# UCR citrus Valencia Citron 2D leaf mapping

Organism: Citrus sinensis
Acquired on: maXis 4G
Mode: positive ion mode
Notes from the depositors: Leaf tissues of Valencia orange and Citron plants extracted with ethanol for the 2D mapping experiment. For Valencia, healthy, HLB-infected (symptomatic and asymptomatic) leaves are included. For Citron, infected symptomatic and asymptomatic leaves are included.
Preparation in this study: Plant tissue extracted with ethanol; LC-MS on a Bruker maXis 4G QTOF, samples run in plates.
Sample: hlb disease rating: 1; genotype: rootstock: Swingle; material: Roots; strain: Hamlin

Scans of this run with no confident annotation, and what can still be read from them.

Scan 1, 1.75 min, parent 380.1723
strong (>30%): 380.171 [C19H26NO7+ precursor] 218.117 [C13H16NO2+]
medium (5-30%): 174.092 [C11H12NO+] 200.110 228.102 [C14H14NO2+] 336.143
weak (<5%): 219.128 175.095 201.113 147.047 260.119 212.107 [C14H14NO+] 224.111 105.034 [C7H5O+]
Assignment: Tentative composition C19H26NO7+. This scan alone may not settle the call. Confidence 0.82.

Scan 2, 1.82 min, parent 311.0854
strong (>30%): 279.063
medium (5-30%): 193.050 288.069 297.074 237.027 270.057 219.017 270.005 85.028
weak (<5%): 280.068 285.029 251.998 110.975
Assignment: Likely metal adduct ion. Confidence 0.61.

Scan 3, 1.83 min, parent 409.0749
strong (>30%): 409.075 [C16H18NaO11+ precursor]
medium (5-30%): 177.053 [C8H10NaO3+] 233.029 [C8H9O8+] 199.036 [C10H8NaO3+] 145.031 193.056 178.059
weak (<5%): 218.087 149.058 [C7H10NaO2+] 215.022 305.037 147.042 [C7H8NaO2+] 209.042 [C8H10NaO5+] 307.117
Assignment: [M+Na]+ of C16H18O11, probably O-Feruloylgalactaric acid, COc1cc(C=CC(=O)OC(C(=O)O)C(O)C(O)C(O)C(=O)O)ccc1O. This scan alone may not settle the call. Confidence 0.80.
Structure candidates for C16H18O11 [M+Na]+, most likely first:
  O-Feruloylgalactaric acid, COc1cc(C=CC(=O)OC(C(=O)O)C(O)C(O)C(O)C(=O)O)ccc1O, p=80%
  none of these, p=20%

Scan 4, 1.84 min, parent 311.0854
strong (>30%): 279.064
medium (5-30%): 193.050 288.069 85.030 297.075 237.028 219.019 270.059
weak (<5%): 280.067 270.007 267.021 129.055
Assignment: Likely metal adduct ion. Confidence 0.61.

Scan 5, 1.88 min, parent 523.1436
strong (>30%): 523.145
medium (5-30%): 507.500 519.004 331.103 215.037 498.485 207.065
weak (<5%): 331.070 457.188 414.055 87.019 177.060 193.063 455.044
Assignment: Composition C22H28NaO13+; not identified further. This scan alone may not settle the call.

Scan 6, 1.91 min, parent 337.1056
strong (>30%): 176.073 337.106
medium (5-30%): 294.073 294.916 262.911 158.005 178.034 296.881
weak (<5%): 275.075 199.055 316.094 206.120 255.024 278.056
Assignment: Tentative composition C18H18NaO5+. This scan alone may not settle the call. Some main peaks are unassigned, so the spectrum may be mixed.

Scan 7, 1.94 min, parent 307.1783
strong (>30%): 307.177 [C15H23N4O3+ precursor] 177.055 [C10H9O3+] 145.030
medium (5-30%): 290.146
weak (<5%): 114.102 119.056 251.097 178.057 131.128 243.906 265.087 248.129 115.092 189.967
Assignment: C15H23N4O3+; most likely C15H22N4O3 as [M+H]+. No structure assigned. This scan alone may not settle the call. Confidence 0.91.
Structure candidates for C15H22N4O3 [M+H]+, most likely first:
  Feruloyl agmatine, COc1cc(C=CC(=O)NCCCCNC(=N)N)ccc1O, p=13%
  none of these, p=87%

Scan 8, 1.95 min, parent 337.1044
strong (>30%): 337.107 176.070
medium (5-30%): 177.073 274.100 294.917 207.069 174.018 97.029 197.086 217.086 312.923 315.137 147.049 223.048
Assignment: Tentative composition C18H18NaO5+. This scan alone may not settle the call.

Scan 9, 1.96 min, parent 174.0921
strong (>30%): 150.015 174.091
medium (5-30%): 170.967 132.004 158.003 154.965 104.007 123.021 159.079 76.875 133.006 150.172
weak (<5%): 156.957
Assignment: Tentative composition C11H12NO+. This scan alone may not settle the call. Some main peaks are unassigned, so the spectrum may be mixed.

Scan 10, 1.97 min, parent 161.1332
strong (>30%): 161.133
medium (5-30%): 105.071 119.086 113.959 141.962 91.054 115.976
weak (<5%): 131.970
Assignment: Composition C12H17+; not identified further.

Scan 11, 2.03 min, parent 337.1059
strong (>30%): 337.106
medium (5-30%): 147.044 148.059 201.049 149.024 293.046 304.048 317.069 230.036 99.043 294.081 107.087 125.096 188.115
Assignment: Tentative composition C18H18NaO5+.

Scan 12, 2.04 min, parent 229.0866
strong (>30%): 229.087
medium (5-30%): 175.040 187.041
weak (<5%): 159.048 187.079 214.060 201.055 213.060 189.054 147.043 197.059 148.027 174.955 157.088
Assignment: Composition C14H13O3+; not identified further. This scan alone may not settle the call.

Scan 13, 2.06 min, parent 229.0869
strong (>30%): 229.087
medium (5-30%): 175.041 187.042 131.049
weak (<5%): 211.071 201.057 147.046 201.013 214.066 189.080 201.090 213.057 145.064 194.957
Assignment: Composition C14H13O3+; not identified further. This scan alone may not settle the call.

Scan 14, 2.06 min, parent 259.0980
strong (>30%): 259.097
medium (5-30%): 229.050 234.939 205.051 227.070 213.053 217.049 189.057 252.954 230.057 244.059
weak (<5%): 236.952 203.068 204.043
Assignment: Composition C15H15O4+; not identified further.

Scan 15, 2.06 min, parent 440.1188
strong (>30%): 192.066 [C10H10NO3+]
medium (5-30%): 177.044 193.070
weak (<5%): 178.136 415.046 414.892 231.050 371.047
Assignment: C19H22NO11+; most likely C19H21NO11 as [M+H]+. No structure assigned. Class: Organooxygen compounds. Confidence 0.79.

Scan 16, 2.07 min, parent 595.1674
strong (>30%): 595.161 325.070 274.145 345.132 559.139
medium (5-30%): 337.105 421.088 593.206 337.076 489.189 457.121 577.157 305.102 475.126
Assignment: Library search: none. Formula candidates: C26H26F3N4O9+ 0.18; C29H25F2N4O8+ 0.08. Neutral losses: H2O to 577.157.

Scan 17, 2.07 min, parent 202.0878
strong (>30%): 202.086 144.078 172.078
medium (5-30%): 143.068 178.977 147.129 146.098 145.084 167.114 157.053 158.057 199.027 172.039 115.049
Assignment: Composition C12H12NO2+; not identified further. This scan alone may not settle the call.

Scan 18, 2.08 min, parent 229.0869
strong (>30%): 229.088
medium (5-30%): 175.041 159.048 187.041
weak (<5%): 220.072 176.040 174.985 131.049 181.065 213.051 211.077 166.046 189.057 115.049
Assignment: Tentative composition C14H13O3+.

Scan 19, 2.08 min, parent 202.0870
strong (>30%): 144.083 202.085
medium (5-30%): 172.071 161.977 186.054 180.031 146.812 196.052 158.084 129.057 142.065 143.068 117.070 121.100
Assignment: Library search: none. No confident formula. Neutral losses: C2H4O2 to 142.065. Low-mass fragments fit 142.065 C10H8N+, 117.070 C9H9+.

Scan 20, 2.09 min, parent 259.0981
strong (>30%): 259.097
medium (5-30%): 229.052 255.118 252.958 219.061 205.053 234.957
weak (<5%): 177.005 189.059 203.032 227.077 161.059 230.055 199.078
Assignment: Composition C15H15O4+; not identified further. This scan alone may not settle the call.

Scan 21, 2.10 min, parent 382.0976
strong (>30%): 219.066 [C12H11O4+] 261.076 [C14H13O5+]
medium (5-30%): 382.096 [C17H20NO7S+ precursor] 243.069 [C11H15O4S+] 220.067 191.034 [C10H7O4+] 203.034 [C11H7O4+]
weak (<5%): 244.072 259.086
Assignment: Tentative composition C17H20NO7S+. Confidence 0.78.

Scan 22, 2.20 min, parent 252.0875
strong (>30%): 206.081 [C11H12NO3+ loss of CH2O2]
medium (5-30%): 252.086 [C12H14NO5+ precursor] 120.081 [C8H10N+] 234.076 [C12H12NO4+ loss of H2O] 207.086 188.075
weak (<5%): 121.081 205.087 197.052
Assignment: C12H14NO5+; most likely C12H13NO5 as [M+H]+. No structure assigned. This scan alone may not settle the call. Confidence 0.78.

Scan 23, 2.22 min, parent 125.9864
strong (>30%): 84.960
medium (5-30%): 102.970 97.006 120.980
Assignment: Likely calcium adduct ion: CaC3H4NO2+. Confidence 0.65.

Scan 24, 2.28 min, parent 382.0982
strong (>30%): 219.066 [C12H11O4+] 261.076 [C14H13O5+]
medium (5-30%): 380.154 223.100 [C15H13NO+•] 217.073 [C12H11NO3+•] 203.033 291.086 [C15H15O6+ loss of C2H5NOS] 127.033 219.186 258.916 342.404 163.045 [C9H9NS+•] 164.084 [C10H12O2+•] 189.098
Assignment: Tentative composition C17H20NO7S+. This scan alone may not settle the call. Confidence 0.65.

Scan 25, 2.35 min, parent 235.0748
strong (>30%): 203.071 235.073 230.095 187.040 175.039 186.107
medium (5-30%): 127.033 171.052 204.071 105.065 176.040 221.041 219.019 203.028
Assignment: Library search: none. No confident formula.

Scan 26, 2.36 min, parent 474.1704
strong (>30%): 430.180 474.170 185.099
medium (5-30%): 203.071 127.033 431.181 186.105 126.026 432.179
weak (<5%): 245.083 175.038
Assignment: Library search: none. Formula candidates: C23H28N3O6S+ 0.13. Neutral losses: CO2 to 430.180.

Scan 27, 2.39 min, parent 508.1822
strong (>30%): 508.181 [C24H30NO11+ precursor] 242.119 [C15H16NO2+] 188.074
medium (5-30%): 260.128 [C15H18NO3+] 210.091 [C14H12NO+] 212.074 243.124 281.081 [C17H13O4+]
weak (<5%): 85.028 [C4H5O2+] 109.028 [C6H5O2+] 175.046 506.193 258.070 207.062
Assignment: C24H30NO11+; most likely C24H29NO11 as [M+H]+. No structure assigned. Confidence 0.87.

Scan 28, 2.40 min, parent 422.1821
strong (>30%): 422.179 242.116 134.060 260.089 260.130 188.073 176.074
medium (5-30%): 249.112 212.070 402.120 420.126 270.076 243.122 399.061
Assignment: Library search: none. No confident formula. Neutral losses: C6H10O5 to 260.130, C6H12O6 to 242.116.

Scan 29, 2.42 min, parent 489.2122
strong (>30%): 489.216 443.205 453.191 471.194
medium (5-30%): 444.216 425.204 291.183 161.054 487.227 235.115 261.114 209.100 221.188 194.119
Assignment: Tentative composition C26H33O9+. This scan alone may not settle the call.
